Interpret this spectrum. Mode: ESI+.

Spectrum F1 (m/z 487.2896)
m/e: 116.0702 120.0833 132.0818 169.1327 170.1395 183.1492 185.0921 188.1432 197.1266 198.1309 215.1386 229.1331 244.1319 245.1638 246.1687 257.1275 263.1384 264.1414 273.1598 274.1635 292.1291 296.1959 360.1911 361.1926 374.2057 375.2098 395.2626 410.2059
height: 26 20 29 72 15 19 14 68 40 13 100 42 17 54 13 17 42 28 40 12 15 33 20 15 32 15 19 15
ann: [C5H10NO2+] - [C9H10N+] [C9H17N2O+] - [C10H19N2O+] [C8H13N2O3+] [C13H18N+] - - [C10H19N2O3+] [C14H17N2O+] - - - - [C14H19N2O3+] [C18H18NO+] [C16H21N2O2+] - [C14H18N3O4+] [C15H26N3O3+] [C19H26N3O4+] [C23H25N2O2+] [C20H28N3O4+] - [C20H35N4O4+ (loss of C6H4O)] [C23H28N3O4+ (loss of C3H11NO)]
Which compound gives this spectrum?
Ion C26H39N4O5+, likely [M+H]+ of C26H38N4O5; structure open. A better scan would help confirm this. Confidence 0.73. Observed at 4.2 min.

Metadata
Source given for the study: environmental samples
Mass spectrometer: maXis
Preparation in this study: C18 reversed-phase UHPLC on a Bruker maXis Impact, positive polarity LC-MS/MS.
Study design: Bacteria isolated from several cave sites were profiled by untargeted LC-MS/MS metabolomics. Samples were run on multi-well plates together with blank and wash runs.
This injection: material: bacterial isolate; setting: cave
Study: Cave Bacteria Metabolic Profiling
Keywords: Cave Bacteria
